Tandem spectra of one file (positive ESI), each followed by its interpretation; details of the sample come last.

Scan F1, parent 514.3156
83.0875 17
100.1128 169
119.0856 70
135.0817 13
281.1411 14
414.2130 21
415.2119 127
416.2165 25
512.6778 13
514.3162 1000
Fragments with one fitting formula: 135.0817 C9H11O+, 119.0856 C9H11+, 100.1128 C6H14N+. RT = 0.7 min

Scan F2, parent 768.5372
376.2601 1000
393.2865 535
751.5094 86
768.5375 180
Best ion formula, uncertain: C42H70N7O6+. Another ion of the same compound would help confirm this. (p = 0.63). RT = 0.8 min.
Fragment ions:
- 768.5375 C42H70N7O6+ precursor
- 751.5094 C42H67N6O6+ (NH3 lost)
- 393.2865 C21H37N4O3+
- 376.2601 C21H34N3O3+

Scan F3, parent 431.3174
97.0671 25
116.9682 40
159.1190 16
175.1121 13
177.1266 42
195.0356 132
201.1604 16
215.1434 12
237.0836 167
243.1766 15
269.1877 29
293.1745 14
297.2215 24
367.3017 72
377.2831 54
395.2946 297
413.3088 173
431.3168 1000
Best ion formula, uncertain: C27H43O4+. A better scan would help confirm this. RT = 0.8 min

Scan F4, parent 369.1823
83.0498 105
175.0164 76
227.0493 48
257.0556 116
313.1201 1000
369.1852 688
Losses from the precursor: C4H8 to 313.1201. Fragments with one fitting formula: 83.0498 C5H7O+. Formula candidates: C21H25N2O4+ (42% of fragment height). RT = 0.8 min

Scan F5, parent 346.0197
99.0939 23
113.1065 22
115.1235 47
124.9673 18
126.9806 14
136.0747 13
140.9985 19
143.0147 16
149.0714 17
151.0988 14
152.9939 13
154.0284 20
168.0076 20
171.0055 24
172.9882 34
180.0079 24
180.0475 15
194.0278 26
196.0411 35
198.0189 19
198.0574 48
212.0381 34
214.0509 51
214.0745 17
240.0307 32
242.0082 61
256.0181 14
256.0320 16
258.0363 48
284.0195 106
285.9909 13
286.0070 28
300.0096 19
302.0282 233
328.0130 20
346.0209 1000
Reads as metal adduct ion. (p = 0.65). RT = 0.9 min

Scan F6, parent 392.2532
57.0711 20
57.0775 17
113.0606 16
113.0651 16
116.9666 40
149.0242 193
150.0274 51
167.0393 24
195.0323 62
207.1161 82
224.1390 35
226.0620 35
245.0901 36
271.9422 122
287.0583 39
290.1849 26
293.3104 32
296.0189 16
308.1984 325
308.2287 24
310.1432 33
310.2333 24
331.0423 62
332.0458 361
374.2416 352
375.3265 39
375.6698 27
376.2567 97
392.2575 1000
Composition C21H34N3O4+; not identified further. A better scan would help confirm this. RT = 0.9 min

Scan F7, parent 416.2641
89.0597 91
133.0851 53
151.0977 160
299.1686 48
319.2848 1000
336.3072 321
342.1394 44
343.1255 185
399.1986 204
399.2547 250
Losses from the precursor: SO3 to 336.3072. Fragments with one fitting formula: 89.0597 C4H9O2+. RT = 0.9 min

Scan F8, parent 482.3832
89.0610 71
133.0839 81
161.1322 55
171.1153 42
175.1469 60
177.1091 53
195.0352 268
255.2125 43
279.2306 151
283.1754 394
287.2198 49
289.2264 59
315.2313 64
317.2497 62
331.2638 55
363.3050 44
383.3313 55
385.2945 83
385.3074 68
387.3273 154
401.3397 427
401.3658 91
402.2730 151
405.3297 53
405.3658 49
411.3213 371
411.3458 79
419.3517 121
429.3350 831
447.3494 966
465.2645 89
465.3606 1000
Losses from the precursor: H2O + NH3 to 447.3494. Formula candidates: C28H52NO5+ (48% of fragment height). If right, neutral C28H48O5, [M+NH4]+. Under C28H52NO5+: assigned ions: 465.3606 C28H49O5+, 447.3494 C28H47O4+, 429.3350 C28H45O3+, 419.3517 C27H47O3+, 411.3458 C25H47O4+, 387.3273 C26H43O2+, 385.2945 C22H41O5+, 383.3313 C27H43O+, 363.3050 C27H39+, 255.2125 C19H27+, 161.1322 C12H17+. RT = 0.9 min

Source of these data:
Source: Homo sapiens
Method: QTOF positive mode
Clinical group: treatment-resistant depression
Time: baseline before first ECT
Material: blood plasma
Treatment: electroconvulsive therapy
Project: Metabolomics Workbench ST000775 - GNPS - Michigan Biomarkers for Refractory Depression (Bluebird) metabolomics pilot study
